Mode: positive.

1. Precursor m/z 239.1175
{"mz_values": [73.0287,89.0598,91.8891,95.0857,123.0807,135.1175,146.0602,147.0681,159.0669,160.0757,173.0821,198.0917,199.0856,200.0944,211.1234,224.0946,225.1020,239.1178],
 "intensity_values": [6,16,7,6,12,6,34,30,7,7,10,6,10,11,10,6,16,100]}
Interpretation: Ion C15H15N2O+, likely [M+H]+ of C15H14N2O; structure open. A better scan would help confirm this. RT 457 s.
Fragment ions: 95.0857 C7H11+; 123.0807 C8H11O+; 146.0602 C9H8NO+ (loss of C6H7N); 147.0681 C9H9NO+•; 160.0757 C10H10NO+ (loss of C5H5N); 198.0917 C13H12NO+ (loss of C2H3N); 200.0944 C12H12N2O+•; 211.1234 C14H15N2+ (loss of CO); 224.0946 C14H12N2O+•; 225.1020 C14H13N2O+ (loss of CH2); 239.1178 C15H15N2O+ precursor

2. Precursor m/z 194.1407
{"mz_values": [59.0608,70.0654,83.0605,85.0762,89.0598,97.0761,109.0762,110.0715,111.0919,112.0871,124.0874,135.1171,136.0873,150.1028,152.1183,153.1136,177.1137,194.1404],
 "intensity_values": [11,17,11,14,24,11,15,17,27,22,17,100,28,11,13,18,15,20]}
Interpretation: Tentative composition C9H16N5+. This ion alone may not settle the call. RT 458 s.
Fragment ions: 59.0608 C2H7N2+; 70.0654 C4H8N+; 83.0605 C4H7N2+; 85.0762 C4H9N2+; 97.0761 C5H9N2+ (loss of C4H7N3); 109.0762 C6H9N2+ (loss of C3H7N3); 110.0715 C5H8N3+ (loss of C4H8N2); 111.0919 C6H11N2+ (loss of C3H5N3); 112.0871 C5H10N3+ (loss of C4H6N2); 124.0874 C6H10N3+ (loss of C3H6N2); 136.0873 C7H10N3+ (loss of C2H6N2); 150.1028 C8H12N3+ (loss of CH4N2); 152.1183 C8H14N3+ (loss of CH2N2); 153.1136 C7H13N4+ (loss of C2H3N); 194.1404 C9H16N5+ precursor

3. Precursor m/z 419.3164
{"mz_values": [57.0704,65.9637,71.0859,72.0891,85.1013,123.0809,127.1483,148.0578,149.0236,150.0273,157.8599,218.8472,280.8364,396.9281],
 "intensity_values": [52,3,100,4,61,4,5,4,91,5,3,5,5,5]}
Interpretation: Formula candidates: C26H43O4+, score 0.86. Under C26H43O4+: main product ions: 149.0236 C8H5O3+, 127.1483 C9H19+, 85.1013 C6H13+, 71.0859 C5H11+, 57.0704 C4H9+. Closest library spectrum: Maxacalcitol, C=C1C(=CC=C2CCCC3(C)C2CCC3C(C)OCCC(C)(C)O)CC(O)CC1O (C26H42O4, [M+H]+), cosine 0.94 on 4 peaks; too weak to name it. RT 460 s.

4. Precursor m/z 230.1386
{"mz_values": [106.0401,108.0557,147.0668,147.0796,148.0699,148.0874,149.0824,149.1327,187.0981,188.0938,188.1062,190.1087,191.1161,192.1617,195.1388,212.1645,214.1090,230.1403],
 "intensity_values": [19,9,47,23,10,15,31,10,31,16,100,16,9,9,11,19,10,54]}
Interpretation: Low-mass fragments fit 149.0824 C7H9N4+, 148.0874 C8H10N3+, 147.0668 C7H7N4+, 108.0557 C5H6N3+, 106.0401 C5H4N3+. Formula: undetermined. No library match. RT 460 s.

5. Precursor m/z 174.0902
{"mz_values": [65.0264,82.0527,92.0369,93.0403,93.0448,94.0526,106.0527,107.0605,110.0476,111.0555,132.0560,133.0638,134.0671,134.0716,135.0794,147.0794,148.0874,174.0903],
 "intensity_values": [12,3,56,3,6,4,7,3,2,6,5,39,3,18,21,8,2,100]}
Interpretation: Losses from the precursor: HCN to 147.0794. Low-mass fragments fit 134.0716 C7H8N3+, 132.0560 C7H6N3+. Formula: undetermined. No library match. RT 461 s.

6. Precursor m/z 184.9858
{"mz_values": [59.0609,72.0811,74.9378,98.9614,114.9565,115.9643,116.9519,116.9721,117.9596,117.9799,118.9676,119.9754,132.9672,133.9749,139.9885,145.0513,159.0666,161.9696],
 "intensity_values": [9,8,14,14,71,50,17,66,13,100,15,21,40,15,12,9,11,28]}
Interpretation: Reads as inorganic or metal-containing ion. A better scan would help confirm this. RT 464 s.

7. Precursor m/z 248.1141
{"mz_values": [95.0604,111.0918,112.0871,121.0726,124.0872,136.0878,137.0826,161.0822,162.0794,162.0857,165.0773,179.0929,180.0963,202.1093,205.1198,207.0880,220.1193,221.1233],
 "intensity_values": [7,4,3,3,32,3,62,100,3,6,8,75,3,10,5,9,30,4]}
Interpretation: Tentative composition C11H14N5O2+. RT 464 s.
Fragment ions: 95.0604 C5H7N2+; 124.0872 C6H10N3+; 137.0826 C6H9N4+; 161.0822 C8H9N4+ (loss of C3H5NO2); 165.0773 C7H9N4O+ (loss of C4H5NO); 179.0929 C8H11N4O+ (loss of C3H3NO); 202.1093 C10H12N5+ (loss of CH2O2); 207.0880 C9H11N4O2+ (loss of C2H3N); 220.1193 C10H14N5O+ (loss of CO)

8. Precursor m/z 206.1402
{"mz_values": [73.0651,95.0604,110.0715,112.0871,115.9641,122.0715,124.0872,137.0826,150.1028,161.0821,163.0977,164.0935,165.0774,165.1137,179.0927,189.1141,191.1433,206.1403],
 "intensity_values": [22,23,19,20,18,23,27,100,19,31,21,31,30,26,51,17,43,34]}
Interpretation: Tentative composition C10H16N5+. RT 464 s.
Fragment ions: 95.0604 C5H7N2+; 110.0715 C5H8N3+ (loss of C5H8N2); 112.0871 C5H10N3+ (loss of C5H6N2); 122.0715 C6H8N3+ (loss of C4H8N2); 124.0872 C6H10N3+ (loss of C4H6N2); 137.0826 C6H9N4+ (loss of C4H7N); 150.1028 C8H12N3+ (loss of C2H4N2); 161.0821 C8H9N4+ (loss of C2H7N); 163.0977 C8H11N4+ (loss of C2H5N); 164.0935 C7H10N5+ (loss of C3H6); 165.1137 C8H13N4+ (loss of C2H3N); 189.1141 C10H13N4+ (loss of NH3); 206.1403 C10H16N5+ precursor

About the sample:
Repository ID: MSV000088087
